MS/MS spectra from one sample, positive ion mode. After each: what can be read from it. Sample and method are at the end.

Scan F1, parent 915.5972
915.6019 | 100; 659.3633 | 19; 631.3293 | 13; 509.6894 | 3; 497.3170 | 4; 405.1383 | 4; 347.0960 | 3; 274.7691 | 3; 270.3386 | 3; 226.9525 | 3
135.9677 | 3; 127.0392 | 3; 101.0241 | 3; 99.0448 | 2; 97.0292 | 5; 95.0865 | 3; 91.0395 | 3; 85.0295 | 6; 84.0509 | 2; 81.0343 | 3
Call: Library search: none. No formula scored well. Low-mass fragments fit 127.0392 C6H7O3+, 97.0292 C5H5O2+, 91.0395 C3H7O3+. It comes off at 751 s.

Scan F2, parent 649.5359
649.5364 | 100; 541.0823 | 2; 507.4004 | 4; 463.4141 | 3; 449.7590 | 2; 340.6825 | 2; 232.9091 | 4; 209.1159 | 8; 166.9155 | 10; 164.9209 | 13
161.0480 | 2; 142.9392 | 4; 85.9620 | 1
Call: Likely inorganic or metal-containing ion. It comes off at 759 s.

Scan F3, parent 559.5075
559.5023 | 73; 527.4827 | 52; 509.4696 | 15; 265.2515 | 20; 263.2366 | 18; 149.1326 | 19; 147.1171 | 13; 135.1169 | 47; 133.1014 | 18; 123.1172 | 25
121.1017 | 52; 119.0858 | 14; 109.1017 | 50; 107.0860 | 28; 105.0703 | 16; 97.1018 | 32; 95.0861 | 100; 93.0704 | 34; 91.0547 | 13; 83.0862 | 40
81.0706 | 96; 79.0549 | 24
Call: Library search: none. Tentative formulas, best first: C37H67O3+ (93% of fragment height). The first would be C37H66O3 as [M+H]+. Losses from the precursor: CH4O to 527.4827. Low-mass fragments fit 121.1017 C9H13+, 95.0861 C7H11+, 81.0706 C6H9+. It comes off at 763 s.

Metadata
Source: Mus musculus
Instrument: Q Exactive
Extract: methanol-water (4:1)
Time: day 75
Method: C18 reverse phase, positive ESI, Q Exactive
Material: feces
Treatment: iron-deficient diet
Health: healthy
Data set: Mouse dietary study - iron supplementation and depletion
